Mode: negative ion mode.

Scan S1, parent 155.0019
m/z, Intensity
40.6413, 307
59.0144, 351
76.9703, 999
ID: Ion formula probably C3H7O5S-. RT 17.7 min. CE 77.
Chance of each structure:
- LLQ, O=S(=O)(O)CC(O)CO as [M-H]- (0.06)
- methyl hydroxymethanesulfinate, COS(=O)CO as [M+HCOO]- (0.04)
- 1,2,3-trihydroxypropane-1-sulfinic acid, O=S(O)C(O)C(O)CO as [M-H]- (0.04)
- other (0.86)
Annotated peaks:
- 76.9703 CHO2S-
- 59.0144 C2H3O2-

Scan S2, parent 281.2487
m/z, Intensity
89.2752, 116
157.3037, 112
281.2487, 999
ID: Ion formula C18H33O2-; adduct and structure open. This scan alone may not settle the call. RT 17.7 min. CE 77.

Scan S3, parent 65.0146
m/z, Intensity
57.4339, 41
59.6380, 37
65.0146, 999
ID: Ion formula C3HN2-; adduct and structure open. This scan alone may not settle the call. RT 17.7 min. CE 77.

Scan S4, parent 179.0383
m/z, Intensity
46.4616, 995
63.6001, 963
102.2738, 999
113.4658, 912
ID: Ion formula probably C6H11O4S-. This scan alone may not settle the call. Much of the strong signal is not assigned to this ion. RT 17.7 min. CE 77.

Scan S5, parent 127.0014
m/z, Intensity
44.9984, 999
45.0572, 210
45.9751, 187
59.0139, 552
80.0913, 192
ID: Likely salt cluster ion: C3H4O4Na-. RT 17.7 min. CE 77.

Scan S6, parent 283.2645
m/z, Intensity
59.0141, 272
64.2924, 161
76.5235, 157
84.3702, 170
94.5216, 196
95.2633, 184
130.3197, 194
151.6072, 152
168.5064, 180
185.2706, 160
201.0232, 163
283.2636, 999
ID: C18H35O2-; most likely C18H36O2 as [M-H]-. No structure assigned. Much of the strong signal is not assigned to this ion. RT 17.7 min. CE 77.

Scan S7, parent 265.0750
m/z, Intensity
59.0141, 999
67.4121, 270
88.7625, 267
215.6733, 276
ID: Ion formula C10H17O6S-; adduct and structure open. This scan alone may not settle the call. RT 17.8 min. CE 77.
Annotated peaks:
- 59.0141 C2H3O2-

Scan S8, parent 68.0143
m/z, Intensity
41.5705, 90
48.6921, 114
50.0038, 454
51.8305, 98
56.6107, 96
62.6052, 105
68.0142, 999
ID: Ion formula C3H2NO-; adduct and structure open. This scan alone may not settle the call. RT 17.8 min. CE 77.

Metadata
Organism or sample type: Escherichia coli
Acquired on: Thermo Orbitrap Exploris 240
Material: bacterial cell pellet
Dose: 4x MIC
Strain: clinical isolate
Time: 0 h
Data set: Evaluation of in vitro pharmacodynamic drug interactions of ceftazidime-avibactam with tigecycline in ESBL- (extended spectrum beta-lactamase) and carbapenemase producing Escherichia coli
